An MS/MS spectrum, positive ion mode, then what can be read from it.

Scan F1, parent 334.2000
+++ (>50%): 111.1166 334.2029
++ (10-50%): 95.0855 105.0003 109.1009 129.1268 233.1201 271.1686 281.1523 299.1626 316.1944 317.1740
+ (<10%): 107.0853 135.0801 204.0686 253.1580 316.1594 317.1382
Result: Neutral losses: NH3 to 317.1740, H2O + NH3 to 299.1626. Tentative formulas, best first: C19H28NO4+ (score 0.58, explains 75%). The first would be C19H24O4 as [M+NH4]+. Under C19H28NO4+: fragment formulas: 317.1740 C19H25O4+, 299.1626 C19H23O3+, 281.1523 C19H21O2+, 271.1686 C18H23O2+, 253.1580 C18H21O+, 135.0801 C9H11O+, 129.1268 C8H17O+, 111.1166 C8H15+, 109.1009 C8H13+, 107.0853 C8H11+, 95.0855 C7H11+. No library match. tR 484 s.
